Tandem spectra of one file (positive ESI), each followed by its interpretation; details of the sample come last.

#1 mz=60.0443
60.0443 = 100 "C2H6NO+ precursor"
43.0178 = 35 "C2H3O+ (loss of NH3)"
42.0338 = 11 "C2H4N+ (loss of H2O)"
58.1400 = 3
53.6435 = 2
48.0639 = 2
40.6104 = 2
41.7813 = 2
Call: The ion is C2H6NO+. Retention time: 16.5 min. Energy setting: 50.
Ranked candidates for C2H5NO [M+H]+: N-Methylformamide, CNC=O (0.05); Aminoacetaldehyde, NCC=O (0.05); Acetamide, CC(N)=O (0.05); other (0.85)

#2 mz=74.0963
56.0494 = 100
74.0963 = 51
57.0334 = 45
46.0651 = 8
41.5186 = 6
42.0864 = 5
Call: Ion formula probably C4H12N+. The spectrum may be mixed. Retention time: 16.5 min. Energy setting: 50.

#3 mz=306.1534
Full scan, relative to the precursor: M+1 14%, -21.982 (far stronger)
178.0586 = 100 "C6H9N3NaO2+"
199.8014 = 33
169.0942 = 28 "C6H14N2NaO2+"
306.1548 = 27 "C12H21N5NaO3+ precursor"
Call: Ion formula probably C12H21N5NaO3+. Retention time: 16.5 min. Energy setting: 50.

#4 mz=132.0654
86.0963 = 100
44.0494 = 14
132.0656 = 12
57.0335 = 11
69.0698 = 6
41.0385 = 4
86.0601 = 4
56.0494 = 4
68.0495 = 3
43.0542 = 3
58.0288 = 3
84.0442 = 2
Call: The ion is C5H10NO3+. Much of the strong signal is not assigned to this ion. The spectrum may be mixed. Retention time: 16.6 min. Energy setting: 50.

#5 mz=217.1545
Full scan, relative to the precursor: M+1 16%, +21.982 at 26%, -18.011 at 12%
72.0807 = 100 "C4H10N+"
70.0653 = 14 "C4H8N+"
55.0541 = 12 "C4H7+"
143.5007 = 7
Call: Ion C10H21N2O3+, likely [M+H]+ of C10H20N2O3; structure open. Retention time: 16.6 min. Energy setting: 50.
Ranked candidates for C10H20N2O3 [M+H]+: Valylvaline, CC(C)C(N)C(=O)NC(C(=O)O)C(C)C (0.15); other (0.85)

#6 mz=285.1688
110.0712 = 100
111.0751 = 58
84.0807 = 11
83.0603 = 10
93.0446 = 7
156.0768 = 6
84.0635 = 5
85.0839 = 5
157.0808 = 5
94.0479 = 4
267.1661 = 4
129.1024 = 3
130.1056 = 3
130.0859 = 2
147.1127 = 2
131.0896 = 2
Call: Small ions: 156.0768 C6H10N3O2+, 110.0712 C5H8N3+, 93.0446 C5H5N2+, 84.0807 C5H10N+, 83.0603 C4H7N2+. The spectrum may be mixed. Retention time: 16.6 min. Energy setting: 50.

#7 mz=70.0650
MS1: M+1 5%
70.0650 = 100 "C4H8N+ precursor"
68.0494 = 1
43.0542 = 1 "C3H7+ (loss of HCN)"
41.0385 = 1 "C3H5+ (loss of CH3N)"
Call: The ion is C4H8N+. Retention time: 16.6 min. Energy setting: 50.

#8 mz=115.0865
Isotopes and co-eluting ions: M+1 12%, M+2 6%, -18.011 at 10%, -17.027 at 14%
70.0650 = 100 "C4H8N+ (loss of CH3NO)"
115.0866 = 9 "C5H11N2O+ precursor"
97.0759 = 4 "C5H9N2+ (loss of H2O)"
60.2346 = 3
68.5461 = 2
51.6435 = 2
58.6955 = 2
71.7161 = 2
Call: The ion is C5H11N2O+. Likely class: Carboxylic acids and derivatives. Retention time: 16.6 min. Energy setting: 50.
Ranked candidates: 3-aminopiperidin-2-one, NC1CCCNC1=O as [M+H]+ (0.27); Ornithine, NCCCC(N)C(=O)O as [M+H-H2O]+ (0.27); prolinamide, NC(=O)C1CCCN1 as [M+H]+ (0.07); other (0.39)

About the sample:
Organism: Escherichia coli
Acquired on: Thermo Orbitrap Exploris 240
Dose: 4x MIC
Strain: clinical isolate
Time: 2 h
Material: culture supernatant
Title: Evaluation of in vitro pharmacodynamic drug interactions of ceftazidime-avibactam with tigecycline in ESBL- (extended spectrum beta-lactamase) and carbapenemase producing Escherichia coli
